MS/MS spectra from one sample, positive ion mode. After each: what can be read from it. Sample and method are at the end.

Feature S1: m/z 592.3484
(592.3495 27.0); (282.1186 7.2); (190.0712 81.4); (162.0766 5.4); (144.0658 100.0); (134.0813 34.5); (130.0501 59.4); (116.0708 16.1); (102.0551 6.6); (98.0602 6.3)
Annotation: Tentative formulas, best first: C32H50NO9+ 0.85. Under C32H50NO9+: assigned ions: 282.1186 C10H20NO8+, 190.0712 C7H12NO5+, 162.0766 C6H12NO4+. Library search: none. Elutes at 599 s.

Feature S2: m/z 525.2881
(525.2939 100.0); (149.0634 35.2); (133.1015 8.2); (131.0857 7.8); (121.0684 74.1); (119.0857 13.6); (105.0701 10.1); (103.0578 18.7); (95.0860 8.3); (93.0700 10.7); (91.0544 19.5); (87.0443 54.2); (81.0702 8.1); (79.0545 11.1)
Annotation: Tentative formulas, best first: C28H45O7S+ 0.84. The first would be C28H44O7S as [M+H]+. Under C28H45O7S+: peaks explained: 149.0634 C6H13O2S+, 133.1015 C10H13+, 131.0857 C10H11+, 121.0684 C5H13OS+, 119.0857 C9H11+, 105.0701 C8H9+, 103.0578 C5H11S+, 95.0860 C7H11+, 93.0700 C7H9+, 91.0544 C7H7+, 87.0443 C4H7O2+, 81.0702 C6H9+, 79.0545 C6H7+. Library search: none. Elutes at 571 s.

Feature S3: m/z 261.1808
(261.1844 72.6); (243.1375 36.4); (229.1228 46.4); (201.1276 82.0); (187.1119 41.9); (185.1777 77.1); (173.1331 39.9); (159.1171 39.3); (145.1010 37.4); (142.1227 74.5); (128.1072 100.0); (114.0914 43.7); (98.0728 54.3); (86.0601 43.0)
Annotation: Small ions: 142.1227 C8H16NO+, 128.1072 C7H14NO+, 114.0914 C6H12NO+, 86.0601 C4H8NO+. Formula: undetermined. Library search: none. Elutes at 583 s.

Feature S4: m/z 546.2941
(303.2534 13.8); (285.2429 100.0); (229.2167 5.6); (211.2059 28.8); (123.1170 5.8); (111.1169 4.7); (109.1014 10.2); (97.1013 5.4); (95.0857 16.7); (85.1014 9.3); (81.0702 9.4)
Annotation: Tentatively the lipid SQMG 14:0 (C23H44O11S, [M+NH4]+). (p = 0.67). Elutes at 584 s.
Annotated peaks: 303.2534 C17H35O4+ | 285.2429 C17H33O3+ | 229.2167 C14H29O2+ | 211.2059 C14H27O+ | 123.1170 C9H15+ | 111.1169 C8H15+ | 109.1014 C8H13+ | 97.1013 C7H13+ | 95.0857 C7H11+ | 85.1014 C6H13+ | 81.0702 C6H9+

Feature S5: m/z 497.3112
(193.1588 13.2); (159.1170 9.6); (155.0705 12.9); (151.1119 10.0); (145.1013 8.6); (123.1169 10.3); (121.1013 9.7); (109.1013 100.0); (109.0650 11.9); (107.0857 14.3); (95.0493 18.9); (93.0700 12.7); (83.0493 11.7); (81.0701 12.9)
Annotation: Ion C27H45O8+, likely [M+H]+ of C27H44O8; structure open. (p = 0.85). Elutes at 581 s.
Annotated peaks: 193.1588 C13H21O+ | 159.1170 C12H15+ | 155.0705 C8H11O3+ | 151.1119 C10H15O+ | 145.1013 C11H13+ | 123.1169 C9H15+ | 121.1013 C9H13+ | 109.1013 C8H13+ | 109.0650 C7H9O+ | 107.0857 C8H11+ | 95.0493 C6H7O+ | 93.0700 C7H9+ | 83.0493 C5H7O+ | 81.0701 C6H9+

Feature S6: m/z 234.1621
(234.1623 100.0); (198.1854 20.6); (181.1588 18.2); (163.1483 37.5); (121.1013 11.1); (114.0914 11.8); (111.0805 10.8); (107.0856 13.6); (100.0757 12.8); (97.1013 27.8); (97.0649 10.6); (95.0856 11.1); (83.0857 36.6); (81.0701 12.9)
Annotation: Tentative composition C12H25ClNO+. (p = 0.79). Elutes at 592 s.
Annotated peaks: 234.1623 precursor | 198.1854 C12H24NO+ (HCl lost) | 121.1013 C9H13+ (C3H12ClNO lost) | 114.0914 C6H12NO+ (C6H13Cl lost) | 111.0805 C7H11O+ (C5H14ClN lost) | 107.0856 C8H11+ (C4H14ClNO lost) | 100.0757 C5H10NO+ (C7H15Cl lost) | 97.1013 C7H13+ (C5H12ClNO lost) | 97.0649 C6H9O+ (C6H16ClN lost) | 95.0856 C7H11+ (C5H14ClNO lost) | 83.0857 C6H11+ (C6H14ClNO lost) | 81.0701 C6H9+ (C6H16ClNO lost)

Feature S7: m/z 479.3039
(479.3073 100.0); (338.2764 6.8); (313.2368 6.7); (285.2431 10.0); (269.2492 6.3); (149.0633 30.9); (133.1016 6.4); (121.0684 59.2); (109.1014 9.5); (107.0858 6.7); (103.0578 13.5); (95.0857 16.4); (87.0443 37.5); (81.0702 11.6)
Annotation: Tentative composition C23H44NO9+. What was isolated is the M+1 isotope of that ion. Elutes at 596 s.

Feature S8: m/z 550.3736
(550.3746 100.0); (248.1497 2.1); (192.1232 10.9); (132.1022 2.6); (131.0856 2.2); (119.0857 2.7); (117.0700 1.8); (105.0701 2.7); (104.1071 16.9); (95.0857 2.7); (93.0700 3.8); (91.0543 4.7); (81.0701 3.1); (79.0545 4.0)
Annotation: Tentative composition C31H52NO7+. (p = 0.76). Elutes at 605 s.
Annotated peaks: 550.3746 precursor | 248.1497 C11H22NO5+ | 192.1232 C8H18NO4+ | 132.1022 C6H14NO2+ | 131.0856 C10H11+ | 119.0857 C9H11+ | 117.0700 C9H9+ | 105.0701 C8H9+ | 104.1071 C5H14NO+ | 95.0857 C7H11+ | 93.0700 C7H9+ | 91.0543 C7H7+ | 81.0701 C6H9+ | 79.0545 C6H7+

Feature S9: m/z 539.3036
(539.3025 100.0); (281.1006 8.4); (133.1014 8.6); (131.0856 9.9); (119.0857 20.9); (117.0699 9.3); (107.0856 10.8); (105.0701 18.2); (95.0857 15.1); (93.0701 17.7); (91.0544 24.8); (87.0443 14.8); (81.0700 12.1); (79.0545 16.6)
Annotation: Small ions: 133.1014 C10H13+, 131.0856 C10H11+, 119.0857 C9H11+, 117.0699 C9H9+, 107.0856 C8H11+, 105.0701 C8H9+, 95.0857 C7H11+, 93.0701 C7H9+, 91.0544 C7H7+, 87.0443 C4H7O2+, 81.0700 C6H9+, 79.0545 C6H7+. Often a marker: 91.0544 (benzyl or tropylium); isomers are possible. Formula: undetermined. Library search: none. Elutes at 590 s.

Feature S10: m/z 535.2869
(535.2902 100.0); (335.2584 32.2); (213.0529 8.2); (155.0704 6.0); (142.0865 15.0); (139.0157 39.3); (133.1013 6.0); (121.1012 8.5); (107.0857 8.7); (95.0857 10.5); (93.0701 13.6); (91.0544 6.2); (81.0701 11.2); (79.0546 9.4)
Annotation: Ion C27H44NaO9+, likely [M+Na]+ of C27H44O9; structure open. Another ion of the same compound would help confirm this. (p = 0.73). Elutes at 590 s.
Annotated peaks: 535.2902 precursor | 335.2584 C21H35O3+ | 213.0529 C11H10NaO3+ | 155.0704 C8H11O3+ | 133.1013 C10H13+ | 121.1012 C9H13+ | 107.0857 C8H11+ | 95.0857 C7H11+ | 93.0701 C7H9+ | 91.0544 C7H7+ | 81.0701 C6H9+ | 79.0546 C6H7+

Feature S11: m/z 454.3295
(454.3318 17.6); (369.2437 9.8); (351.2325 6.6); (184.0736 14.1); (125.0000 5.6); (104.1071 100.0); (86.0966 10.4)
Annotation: Likely the lipid LPC O-14:0 (C22H48NO6P, [M+H]+). (p = 0.77). Elutes at 592 s.
Annotated peaks: 454.3318 precursor | 184.0736 C5H15NO4P+ | 125.0000 C2H6O4P+ | 104.1071 C5H14NO+ | 86.0966 C5H12N+

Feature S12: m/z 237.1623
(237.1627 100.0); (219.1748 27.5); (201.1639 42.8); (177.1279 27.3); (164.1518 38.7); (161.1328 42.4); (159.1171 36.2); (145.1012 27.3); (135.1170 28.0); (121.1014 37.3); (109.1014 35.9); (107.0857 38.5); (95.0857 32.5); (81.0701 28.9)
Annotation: Small ions: 161.1328 C12H17+, 159.1171 C12H15+, 145.1012 C11H13+, 135.1170 C10H15+, 121.1014 C9H13+, 109.1014 C8H13+, 107.0857 C8H11+, 95.0857 C7H11+, 81.0701 C6H9+. Formula: undetermined. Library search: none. Elutes at 591 s.

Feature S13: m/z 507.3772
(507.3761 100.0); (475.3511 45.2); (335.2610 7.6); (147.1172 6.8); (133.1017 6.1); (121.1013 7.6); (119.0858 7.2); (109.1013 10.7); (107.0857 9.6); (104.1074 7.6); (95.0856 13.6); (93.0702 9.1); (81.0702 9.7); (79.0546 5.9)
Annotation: Tentative composition C27H52N2NaO5+. This scan alone may not settle the call. (p = 0.83). Elutes at 596 s.
Annotated peaks: 507.3761 precursor | 475.3511 C26H48N2NaO4+ (CH4O lost) | 147.1172 C11H15+ | 133.1017 C10H13+ | 121.1013 C9H13+ | 119.0858 C9H11+ | 109.1013 C8H13+ | 107.0857 C8H11+ | 104.1074 C5H14NO+ | 95.0856 C7H11+ | 93.0702 C7H9+ | 81.0702 C6H9+ | 79.0546 C6H7+

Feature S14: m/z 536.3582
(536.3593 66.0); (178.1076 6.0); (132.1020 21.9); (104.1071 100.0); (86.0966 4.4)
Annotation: Likely LDGCC 20:5, CCC=CCC=CCC=CCC=CCC=CCCCC(=O)OCC(O)COC(OCC[N+](C)(C)C)C(=O)[O-] or a close isomer (C30H49NO7, [M+H]+). This scan alone may not settle the call. (p = 0.73). Elutes at 589 s.
Annotated peaks: 536.3593 precursor | 178.1076 C7H16NO4+ | 132.1020 C6H14NO2+ | 104.1071 C5H14NO+ | 86.0966 C5H12N+

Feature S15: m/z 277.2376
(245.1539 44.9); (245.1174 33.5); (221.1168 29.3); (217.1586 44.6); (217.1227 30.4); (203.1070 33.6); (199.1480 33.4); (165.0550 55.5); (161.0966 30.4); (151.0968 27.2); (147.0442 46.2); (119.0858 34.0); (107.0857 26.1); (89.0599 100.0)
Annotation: Tentatively 2-[2-(2-nonoxyethoxy)ethoxy]ethanol, CCCCCCCCCOCCOCCOCCO or a related isomer (C15H32O4, [M+H]+). Elutes at 605 s.

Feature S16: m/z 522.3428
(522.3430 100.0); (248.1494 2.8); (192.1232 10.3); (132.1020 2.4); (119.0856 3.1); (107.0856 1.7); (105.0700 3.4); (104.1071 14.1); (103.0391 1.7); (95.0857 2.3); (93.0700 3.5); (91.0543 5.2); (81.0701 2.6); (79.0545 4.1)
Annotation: Ion C29H48NO7+, likely [M+H]+ of C29H47NO7; structure open. (p = 0.75). Elutes at 588 s.
Annotated peaks: 522.3430 precursor | 248.1494 C11H22NO5+ | 192.1232 C8H18NO4+ | 132.1020 C6H14NO2+ | 119.0856 C9H11+ | 107.0856 C8H11+ | 105.0700 C8H9+ | 104.1071 C5H14NO+ | 103.0391 C4H7O3+ | 95.0857 C7H11+ | 93.0700 C7H9+ | 91.0543 C7H7+ | 81.0701 C6H9+ | 79.0545 C6H7+

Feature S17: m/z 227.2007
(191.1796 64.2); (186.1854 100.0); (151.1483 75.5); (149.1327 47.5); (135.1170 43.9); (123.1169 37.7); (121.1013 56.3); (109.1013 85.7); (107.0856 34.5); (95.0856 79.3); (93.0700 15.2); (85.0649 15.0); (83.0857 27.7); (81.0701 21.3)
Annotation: Ion C14H27O2+, likely [M+H]+ of C14H26O2; structure open. (p = 0.98). Elutes at 585 s.
Annotated peaks: 191.1796 C14H23+ (2 H2O lost) | 151.1483 C11H19+ (C3H8O2 lost) | 149.1327 C11H17+ (C3H10O2 lost) | 123.1169 C9H15+ (C5H12O2 lost) | 121.1013 C9H13+ (C5H14O2 lost) | 109.1013 C8H13+ (C6H14O2 lost) | 107.0856 C8H11+ (C6H16O2 lost) | 95.0856 C7H11+ (C7H16O2 lost) | 93.0700 C7H9+ (C7H18O2 lost) | 85.0649 C5H9O+ (C9H18O lost) | 83.0857 C6H11+ (C8H16O2 lost) | 81.0701 C6H9+ (C8H18O2 lost)

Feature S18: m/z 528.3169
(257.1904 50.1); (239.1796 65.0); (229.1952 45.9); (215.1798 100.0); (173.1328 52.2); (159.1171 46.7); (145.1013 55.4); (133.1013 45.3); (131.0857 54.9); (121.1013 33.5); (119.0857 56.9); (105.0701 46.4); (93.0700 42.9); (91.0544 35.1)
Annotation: Tentative composition C27H46NO9+. (p = 0.60). Elutes at 587 s.
Annotated peaks: 257.1904 C18H25O+ | 239.1796 C18H23+ | 229.1952 C17H25+ | 215.1798 C16H23+ | 173.1328 C13H17+ | 159.1171 C12H15+ | 145.1013 C11H13+ | 133.1013 C10H13+ | 131.0857 C10H11+ | 121.1013 C9H13+ | 119.0857 C9H11+ | 105.0701 C8H9+ | 93.0700 C7H9+ | 91.0544 C7H7+

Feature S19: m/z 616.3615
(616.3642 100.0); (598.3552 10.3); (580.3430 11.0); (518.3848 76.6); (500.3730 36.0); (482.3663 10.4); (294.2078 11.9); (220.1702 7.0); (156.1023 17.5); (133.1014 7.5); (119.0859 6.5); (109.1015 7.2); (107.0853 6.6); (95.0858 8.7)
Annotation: Precursor loses H3PO4 to 518.3848. Small ions: 156.1023 C8H14NO2+, 133.1014 C10H13+, 119.0859 C9H11+, 109.1015 C8H13+, 107.0853 C8H11+, 95.0858 C7H11+. Formula: undetermined. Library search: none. Elutes at 604 s.

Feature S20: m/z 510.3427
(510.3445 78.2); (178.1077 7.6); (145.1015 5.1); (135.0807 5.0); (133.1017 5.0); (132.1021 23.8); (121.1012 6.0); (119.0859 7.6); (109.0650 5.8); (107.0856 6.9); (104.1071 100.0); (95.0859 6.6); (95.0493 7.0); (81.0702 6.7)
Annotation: Likely LDGCC 18:4, CCC=CCC=CCC=CCC=CCCCCC(=O)OCC(O)COC(OCC[N+](C)(C)C)C(=O)[O-] or a close isomer (C28H47NO7, [M+H]+). (p = 0.73). Elutes at 579 s.
Annotated peaks: 510.3445 precursor | 178.1077 C7H16NO4+ | 145.1015 C11H13+ | 135.0807 C9H11O+ | 133.1017 C10H13+ | 132.1021 C6H14NO2+ | 121.1012 C9H13+ | 119.0859 C9H11+ | 109.0650 C7H9O+ | 107.0856 C8H11+ | 104.1071 C5H14NO+ | 95.0859 C7H11+ | 95.0493 C6H7O+ | 81.0702 C6H9+

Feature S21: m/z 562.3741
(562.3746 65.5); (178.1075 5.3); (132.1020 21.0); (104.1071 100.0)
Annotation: Tentatively LDGCC 22:6, CCC=CCC=CCC=CCC=CCC=CCC=CCCC(=O)OCC(O)COC(OCC[N+](C)(C)C)C(=O)[O-] or a related isomer (C32H51NO7, [M+H]+). Class: Glycerolipids. (p = 0.67). Elutes at 604 s.
Candidates for C32H51NO7 [M+H]+, with the chance of each: LDGCC 22:6, CCC=CCC=CCC=CCC=CCC=CCC=CCCC(=O)OCC(O)COC(OCC[N+](C)(C)C)C(=O)[O-], p=67% | CCC=CCC=CCC=CCC=CCC=CCC=CCCC(=O)OC(CO)COC(OCC[N+](C)(C)C)C(=O)[O-] (in silico), p=3% | something else, p=30%
Annotated peaks: 562.3746 precursor | 178.1075 C7H16NO4+ | 132.1020 C6H14NO2+ | 104.1071 C5H14NO+

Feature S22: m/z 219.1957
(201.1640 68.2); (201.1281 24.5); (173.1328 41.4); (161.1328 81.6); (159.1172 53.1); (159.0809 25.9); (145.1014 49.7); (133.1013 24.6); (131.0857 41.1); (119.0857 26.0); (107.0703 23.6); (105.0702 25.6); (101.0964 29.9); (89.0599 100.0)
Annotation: Ion C12H27O3+, likely [M+H]+ of C12H26O3; structure open. Elutes at 599 s.

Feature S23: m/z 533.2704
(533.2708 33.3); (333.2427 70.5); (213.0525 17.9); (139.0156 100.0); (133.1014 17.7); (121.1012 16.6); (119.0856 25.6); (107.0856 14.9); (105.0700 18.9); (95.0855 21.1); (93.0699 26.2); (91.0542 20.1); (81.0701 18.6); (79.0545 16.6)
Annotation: Small ions: 133.1014 C10H13+, 121.1012 C9H13+, 119.0856 C9H11+, 107.0856 C8H11+, 105.0700 C8H9+, 95.0855 C7H11+, 93.0699 C7H9+, 91.0542 C7H7+, 81.0701 C6H9+, 79.0545 C6H7+. Often a marker: 91.0542 (benzyl or tropylium); isomers are possible. Tentative formulas, best first: C26H46O7PS+ 0.09. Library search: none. Elutes at 573 s.

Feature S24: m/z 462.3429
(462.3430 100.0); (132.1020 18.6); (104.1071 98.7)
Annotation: Tentatively LDGCC 14:0, CCCCCCCCCCCCCC(=O)OCC(O)COC(OCC[N+](C)(C)C)C(=O)[O-] or a related isomer (C24H47NO7, [M+H]+). (p = 0.63). Elutes at 595 s.
Candidates for C24H47NO7 [M+H]+, with the chance of each: LDGCC 14:0, CCCCCCCCCCCCCC(=O)OCC(O)COC(OCC[N+](C)(C)C)C(=O)[O-], p=63% | something else, p=37%
Annotated peaks: 462.3430 precursor | 132.1020 C6H14NO2+ | 104.1071 C5H14NO+

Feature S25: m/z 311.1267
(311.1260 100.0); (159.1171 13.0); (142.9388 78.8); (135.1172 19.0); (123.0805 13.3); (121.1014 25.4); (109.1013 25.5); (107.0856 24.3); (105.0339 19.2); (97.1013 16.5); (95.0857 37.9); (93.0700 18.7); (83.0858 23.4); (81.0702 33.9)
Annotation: Small ions: 159.1171 C12H15+, 135.1172 C10H15+, 123.0805 C8H11O+, 121.1014 C9H13+, 109.1013 C8H13+, 107.0856 C8H11+, 97.1013 C7H13+, 95.0857 C7H11+, 93.0700 C7H9+, 83.0858 C6H11+, 81.0702 C6H9+. Formula: undetermined. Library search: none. Elutes at 598 s.

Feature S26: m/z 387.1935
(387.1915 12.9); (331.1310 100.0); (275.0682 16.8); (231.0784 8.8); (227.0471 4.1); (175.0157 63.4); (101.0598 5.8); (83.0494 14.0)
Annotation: Tentative composition C21H32KO4+. Another ion of the same compound would help confirm this. (p = 0.54). Elutes at 576 s.
Annotated peaks: 387.1915 precursor | 331.1310 C17H24KO4+ (C4H8 lost) | 275.0682 C13H16KO4+ (C8H16 lost) | 231.0784 C12H16KO2+ (C9H16O2 lost) | 227.0471 C12H12KO2+ (C9H20O2 lost) | 175.0157 C8H8KO2+ | 101.0598 C5H9O2+ | 83.0494 C5H7O+

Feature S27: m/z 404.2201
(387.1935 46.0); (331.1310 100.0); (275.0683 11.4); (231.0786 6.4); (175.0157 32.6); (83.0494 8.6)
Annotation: Likely metal adduct ion. (p = 0.57). Elutes at 576 s.

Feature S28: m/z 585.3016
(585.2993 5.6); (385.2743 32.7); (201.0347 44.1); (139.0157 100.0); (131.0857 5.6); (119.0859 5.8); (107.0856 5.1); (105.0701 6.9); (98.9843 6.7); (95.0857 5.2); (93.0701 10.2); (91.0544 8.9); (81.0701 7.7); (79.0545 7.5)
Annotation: Small ions: 131.0857 C10H11+, 119.0859 C9H11+, 107.0856 C8H11+, 105.0701 C8H9+, 95.0857 C7H11+, 93.0701 C7H9+, 91.0544 C7H7+, 81.0701 C6H9+, 79.0545 C6H7+. Formula: undetermined. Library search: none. Elutes at 598 s.

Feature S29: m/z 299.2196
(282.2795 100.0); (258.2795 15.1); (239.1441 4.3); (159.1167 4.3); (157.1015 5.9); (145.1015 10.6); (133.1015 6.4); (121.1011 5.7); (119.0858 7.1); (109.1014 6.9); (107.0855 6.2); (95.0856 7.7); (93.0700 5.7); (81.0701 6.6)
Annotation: Ion formula C15H32NaO4+; adduct and structure open. Another ion of the same compound would help confirm this. Much of the strong signal is not assigned to this ion. Elutes at 605 s.

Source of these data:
Source given for the study: environmental samples
Acquired on: Q Exactive
Material: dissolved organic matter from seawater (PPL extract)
Extract: solid phase extraction (PPL), methanol
Method: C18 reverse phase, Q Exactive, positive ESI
Data set: Lab ETNP 2017 and 2018
Tags: DOM, marine metabolomes
